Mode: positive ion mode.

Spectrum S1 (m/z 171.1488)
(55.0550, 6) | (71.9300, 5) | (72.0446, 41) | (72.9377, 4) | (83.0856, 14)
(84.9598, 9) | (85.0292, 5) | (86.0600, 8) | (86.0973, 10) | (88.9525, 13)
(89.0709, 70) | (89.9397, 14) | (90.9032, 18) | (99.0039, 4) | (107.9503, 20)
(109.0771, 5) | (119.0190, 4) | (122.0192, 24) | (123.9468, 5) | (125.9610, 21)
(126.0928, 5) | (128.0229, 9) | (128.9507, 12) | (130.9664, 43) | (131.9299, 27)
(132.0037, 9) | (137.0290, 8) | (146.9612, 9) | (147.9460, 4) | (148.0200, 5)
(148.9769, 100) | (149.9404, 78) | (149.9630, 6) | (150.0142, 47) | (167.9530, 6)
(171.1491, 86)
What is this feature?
Ion formula probably C9H19N2O+. Much of the strong signal is not assigned to this ion. RT 32 s.

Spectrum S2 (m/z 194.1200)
(58.0655, 13) = C3H8N+ (loss of C8H8O2) | (70.0657, 2) | (82.9339, 2) | (83.9301, 2) | (89.0596, 71)
(93.0704, 1) | (94.0658, 9) = C6H8N+ (loss of C5H8O2) | (107.0711, 6) | (109.9586, 11) | (113.9650, 8)
(119.9518, 2) | (121.0284, 41) = C7H5O2+ (loss of C4H11N) | (121.1015, 1) | (125.9649, 5) | (126.9729, 2)
(131.9518, 3) | (131.9753, 3) | (133.0859, 20) | (135.0441, 43) = C8H7O2+ (loss of C3H9N) | (136.0486, 4)
(136.9326, 6) | (137.0609, 1) | (138.0217, 7) | (141.9720, 3) | (142.9791, 2)
(149.0607, 3) | (149.9635, 8) | (154.9419, 18) | (170.9729, 13) | (172.9525, 64)
(172.9798, 9) | (174.0141, 6) | (188.9258, 3) | (190.9633, 25) | (194.1174, 100) = precursor
What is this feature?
C11H16NO2+; most likely C11H15NO2 as [M+H]+. No structure assigned. RT 32 s.

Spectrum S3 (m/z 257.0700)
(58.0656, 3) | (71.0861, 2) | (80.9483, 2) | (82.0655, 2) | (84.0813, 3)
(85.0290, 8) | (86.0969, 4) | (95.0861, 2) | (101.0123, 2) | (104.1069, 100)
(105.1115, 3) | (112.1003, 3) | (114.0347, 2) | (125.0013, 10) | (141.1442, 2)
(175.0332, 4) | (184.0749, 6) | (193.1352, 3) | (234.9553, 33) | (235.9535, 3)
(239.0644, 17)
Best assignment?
Low-mass fragments fit 85.0290 C4H5O2+. RT 32 s.

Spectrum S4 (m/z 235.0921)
(55.9348, 1) | (56.0499, 20) = C3H6N+ (loss of C5H9NO6) | (58.0655, 1) | (72.0810, 1) | (74.0601, 2)
(85.0282, 2) | (86.0599, 3) | (88.0393, 4) = C3H6NO2+ (loss of C5H9NO4) | (102.0549, 100) = C4H8NO2+ (piece *CCNCC(=O)O) | (103.0582, 6)
(114.0549, 3) | (120.0808, 1) | (132.0656, 29) = C5H10NO3+ (loss of C3H5NO3) | (133.0697, 2) | (134.0448, 2)
(143.0816, 3) | (146.0601, 1) | (160.0603, 41) = C6H10NO4+ (piece *CCN(CC(=O)O)CC(=O)O) | (161.0640, 4) | (171.0761, 2)
(172.9521, 2) | (183.9126, 2) | (189.0871, 22) = C7H13N2O4+ (loss of CH2O2) | (190.0909, 2) | (192.0652, 1)
(193.9305, 1) | (201.9228, 2) | (211.9409, 1) | (213.9228, 8) | (217.0817, 15) = C8H13N2O5+ (loss of H2O)
(218.0847, 1) | (235.0921, 32) = precursor
Which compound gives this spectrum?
[M+H]+ of C8H14N2O6, probably Ethylenediaminetriacetic acid, O=C(O)CNCCN(CC(=O)O)CC(=O)O. Class: Carboxylic acids and derivatives. RT 33 s.
Chance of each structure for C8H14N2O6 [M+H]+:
  Ethylenediaminetriacetic acid, O=C(O)CNCCN(CC(=O)O)CC(=O)O, p=0.71
  none of these, p=0.29

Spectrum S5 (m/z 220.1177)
(56.9655, 2) | (57.0705, 3) | (72.0450, 8) = C3H6NO+ (loss of C6H12O4) | (84.9601, 3) | (85.0654, 3)
(90.0548, 93) = C3H8NO2+ (loss of C6H10O3) | (90.9773, 8) | (98.0241, 5) = C4H4NO2+ (loss of C5H14O3) | (103.0763, 6) = C5H11O2+ (loss of C4H7NO3) | (104.0535, 3)
(116.0341, 17) = C4H6NO3+ (loss of C5H12O2) | (124.0771, 10) | (130.0652, 14) = C9H8N+ (loss of H10O5) | (132.0468, 8) | (142.0882, 8)
(146.0612, 5) | (157.0780, 9) | (158.0600, 31) | (160.0986, 3) | (166.0878, 3)
(173.0377, 11) | (174.0431, 4) | (174.1143, 3) | (174.9871, 7) | (175.0345, 3)
(175.0865, 100) | (176.0923, 6) | (184.0968, 19) = C9H14NO3+ (loss of 2 H2O) | (193.0383, 14) | (196.9413, 6)
(198.0025, 5) | (202.1076, 32) = C9H16NO4+ (loss of H2O) | (203.1127, 6) | (204.0668, 5) | (211.0513, 3)
(220.1202, 25) = precursor
Annotation?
Composition C9H18NO5+; not identified further. A better scan would help confirm this. RT 33 s.

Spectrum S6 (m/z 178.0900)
(55.9351, 1) | (56.0499, 29) = C3H6N+ (loss of C4H10O2S) | (56.9655, 1) | (57.0535, 1) | (88.0214, 7) = C3H6NS+ (loss of C4H10O2)
(90.0377, 3) | (90.9481, 2) | (102.0549, 100) = C4H8NO2+ (loss of C3H8S) | (103.0522, 2) | (103.0593, 11)
(108.0481, 2) | (114.0913, 44) = C6H12NO+ (loss of CH4OS) | (115.0959, 3) | (119.0492, 5) | (128.9520, 4)
(131.0815, 7) | (132.9606, 1) | (132.9703, 1) | (133.0122, 1) | (135.0103, 1)
(137.0608, 1) | (143.0166, 2) | (146.9625, 2) | (147.0448, 1) | (154.9434, 3)
(155.9745, 4) | (158.0390, 4) | (159.0782, 3) | (160.0621, 1) | (172.9523, 12)
(174.9874, 3) | (178.0900, 3) = precursor
Identity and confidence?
Ion formula probably C7H16NO2S+. RT 33 s.
Chance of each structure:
  Methionine ethyl ester, CCOC(=O)C(N)CCSC as [M+H]+, p=0.15
  [(3S)-3-amino-3-carboxypropyl]-ethyl-methylsulfanium, CC[S+](C)CCC(N)C(=O)O as [M+H]+, p=0.06
  none of these, p=0.79

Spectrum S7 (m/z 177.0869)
(55.9348, 4) | (56.0499, 29) = C3H6N+ (loss of C3H7NO4) | (72.0817, 2) | (74.0606, 1) | (87.0263, 3)
(88.0215, 3) | (88.9683, 3) | (90.9476, 3) | (102.0549, 100) = C4H8NO2+ (loss of C2H5NO2) | (103.0582, 5)
(107.9514, 1) | (114.0913, 14) | (119.0502, 1) | (125.0039, 2) | (125.9624, 3)
(128.9507, 13) | (131.0815, 7) = C5H11N2O2+ (loss of CH2O2) | (133.0131, 1) | (135.9454, 6) | (146.9613, 12)
(153.9383, 1) | (153.9557, 4) | (154.9435, 1) | (155.9769, 2) | (158.9612, 2)
(159.0785, 4) | (160.0622, 2) | (161.0633, 1) | (172.9522, 6) | (177.0870, 9) = precursor
Annotation?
[M+H]+ of C6H12N2O4; best candidate, uncertain: Ethylenediaminediacetic acid, O=C(O)CNCCNCC(=O)O. A better scan would help confirm this. RT 34 s.
Chance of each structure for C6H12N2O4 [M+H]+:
  Ethylenediaminediacetic acid, O=C(O)CNCCNCC(=O)O, p=0.57
  2-amino-4-(2-aminoacetyl)oxybutanoic acid, NCC(=O)OCCC(N)C(=O)O, p=0.05
  none of these, p=0.38

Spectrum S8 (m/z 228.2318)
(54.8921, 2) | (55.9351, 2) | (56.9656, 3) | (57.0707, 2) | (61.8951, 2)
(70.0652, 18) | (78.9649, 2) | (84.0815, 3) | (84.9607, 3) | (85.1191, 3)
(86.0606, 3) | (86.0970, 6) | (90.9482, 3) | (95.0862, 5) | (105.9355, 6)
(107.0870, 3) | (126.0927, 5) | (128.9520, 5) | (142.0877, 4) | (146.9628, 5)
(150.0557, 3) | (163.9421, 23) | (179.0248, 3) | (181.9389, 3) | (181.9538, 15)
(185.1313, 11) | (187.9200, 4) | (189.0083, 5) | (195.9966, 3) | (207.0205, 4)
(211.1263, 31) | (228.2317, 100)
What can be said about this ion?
Ion formula probably C14H30NO+. RT 34 s.

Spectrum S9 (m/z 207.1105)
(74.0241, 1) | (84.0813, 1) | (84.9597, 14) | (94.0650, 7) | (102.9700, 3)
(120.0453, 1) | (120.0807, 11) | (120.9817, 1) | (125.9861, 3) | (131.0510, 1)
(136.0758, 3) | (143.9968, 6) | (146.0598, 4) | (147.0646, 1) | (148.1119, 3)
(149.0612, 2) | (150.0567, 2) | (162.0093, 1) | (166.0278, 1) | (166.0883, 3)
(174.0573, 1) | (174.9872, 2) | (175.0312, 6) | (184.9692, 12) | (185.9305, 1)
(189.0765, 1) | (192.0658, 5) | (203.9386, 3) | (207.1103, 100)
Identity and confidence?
Ion formula probably C9H16N2NaO2+. This ion alone may not settle the call. RT 35 s.

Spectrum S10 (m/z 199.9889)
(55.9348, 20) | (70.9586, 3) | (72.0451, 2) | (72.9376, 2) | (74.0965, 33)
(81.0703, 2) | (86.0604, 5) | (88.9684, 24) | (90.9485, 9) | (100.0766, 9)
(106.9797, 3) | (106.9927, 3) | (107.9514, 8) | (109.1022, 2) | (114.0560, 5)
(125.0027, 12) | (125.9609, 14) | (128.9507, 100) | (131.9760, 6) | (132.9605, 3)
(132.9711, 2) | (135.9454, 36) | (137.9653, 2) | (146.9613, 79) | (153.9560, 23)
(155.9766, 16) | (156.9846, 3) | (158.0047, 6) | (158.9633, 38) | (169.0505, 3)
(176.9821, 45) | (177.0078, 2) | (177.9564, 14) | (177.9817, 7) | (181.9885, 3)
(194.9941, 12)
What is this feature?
Reads as inorganic or metal-containing ion. RT 36 s.

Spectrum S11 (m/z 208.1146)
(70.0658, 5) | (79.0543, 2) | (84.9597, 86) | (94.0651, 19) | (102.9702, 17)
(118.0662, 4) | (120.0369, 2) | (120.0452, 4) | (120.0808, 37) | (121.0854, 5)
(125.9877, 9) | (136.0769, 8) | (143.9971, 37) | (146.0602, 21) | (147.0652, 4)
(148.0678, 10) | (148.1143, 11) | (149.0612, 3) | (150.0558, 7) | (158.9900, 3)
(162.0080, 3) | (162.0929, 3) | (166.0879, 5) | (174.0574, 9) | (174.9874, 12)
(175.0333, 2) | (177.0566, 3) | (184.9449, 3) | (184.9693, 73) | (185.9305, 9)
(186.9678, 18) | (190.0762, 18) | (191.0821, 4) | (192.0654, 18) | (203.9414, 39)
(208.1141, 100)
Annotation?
Low-mass fragments fit 120.0808 C8H10N+, 94.0651 C6H8N+, 70.0658 C4H8N+. RT 38 s.

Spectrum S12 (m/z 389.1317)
(57.0705, 4) = C4H9+ | (71.0858, 16) = C5H11+ | (96.0061, 4) | (125.1088, 3) | (126.0928, 14)
(130.0659, 4) = C9H8N+ | (132.0052, 2) | (143.0318, 16) = C4H8NaO4+ | (149.0232, 100) = C8H5O3+ | (167.0357, 13)
(173.0254, 2) | (182.0598, 9) = C12H8NO+ | (185.1285, 19) = C9H17N2O2+ | (186.1357, 2) | (188.0719, 3)
(196.0756, 5) = C13H10NO+ (loss of C4H12NNaO6) | (201.0635, 3) | (202.0707, 4) = C8H12NO5+ (loss of C9H10NNaO2) | (207.0927, 4) = C14H11N2+ (loss of C3H11NaO7) | (207.1119, 8) = C11H15N2O2+ (loss of C6H7NaO5)
(210.0544, 4) = C13H8NO2+ (loss of C4H14NNaO5) | (225.0560, 2) | (227.0826, 9) | (249.0640, 3) | (269.0891, 43) = C13H14N2NaO3+ (loss of C4H8O4)
(270.0950, 7) | (287.0563, 3) | (291.9770, 8) | (301.9961, 3) | (309.1243, 9)
(327.1346, 2) | (331.0495, 4) | (345.1452, 3) | (345.9876, 8) | (371.1249, 4)
(389.1313, 80) = precursor
Which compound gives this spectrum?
Ion formula probably C17H22N2NaO7+. RT 39 s.
Chance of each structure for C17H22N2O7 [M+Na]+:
  O=CC(NC(Cc1c[nH]c2ccccc12)C(=O)O)C(O)C(O)C(O)CO (in silico), p=0.18
  none of these, p=0.82

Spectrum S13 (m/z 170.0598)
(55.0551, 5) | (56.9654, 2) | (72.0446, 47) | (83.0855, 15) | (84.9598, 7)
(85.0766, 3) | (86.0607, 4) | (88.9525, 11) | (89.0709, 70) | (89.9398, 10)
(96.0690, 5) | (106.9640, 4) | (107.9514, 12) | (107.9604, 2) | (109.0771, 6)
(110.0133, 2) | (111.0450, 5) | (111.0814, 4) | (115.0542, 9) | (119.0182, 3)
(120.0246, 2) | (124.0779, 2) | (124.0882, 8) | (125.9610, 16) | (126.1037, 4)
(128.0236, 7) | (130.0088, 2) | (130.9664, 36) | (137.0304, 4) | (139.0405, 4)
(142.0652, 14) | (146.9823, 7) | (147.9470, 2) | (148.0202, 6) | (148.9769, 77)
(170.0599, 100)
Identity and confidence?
Ion formula probably C11H8NO+. This ion alone may not settle the call. Much of the strong signal is not assigned to this ion. RT 40 s.

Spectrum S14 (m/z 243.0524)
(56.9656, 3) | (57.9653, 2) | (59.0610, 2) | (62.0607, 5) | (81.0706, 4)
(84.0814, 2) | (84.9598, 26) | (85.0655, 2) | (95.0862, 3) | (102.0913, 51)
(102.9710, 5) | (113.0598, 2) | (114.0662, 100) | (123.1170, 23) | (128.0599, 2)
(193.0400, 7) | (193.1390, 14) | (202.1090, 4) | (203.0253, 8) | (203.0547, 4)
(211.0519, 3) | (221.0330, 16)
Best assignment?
Composition C11H12KN2O2+; not identified further. This ion alone may not settle the call. RT 40 s.

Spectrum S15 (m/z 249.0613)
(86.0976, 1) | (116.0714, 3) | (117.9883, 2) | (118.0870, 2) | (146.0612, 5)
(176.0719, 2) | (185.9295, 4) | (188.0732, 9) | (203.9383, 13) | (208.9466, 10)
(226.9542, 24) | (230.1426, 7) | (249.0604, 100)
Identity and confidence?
Unknown. RT 41 s.

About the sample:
Species: Homo sapiens
MS platform: Q Exactive
Preparation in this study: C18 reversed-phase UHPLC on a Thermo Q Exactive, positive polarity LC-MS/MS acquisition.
Material: blood plasma
Method: C18 RP-UHPLC, positive mode, Q Exactive
Project: ONR HumanStudy
Tags: Sleep
Accession: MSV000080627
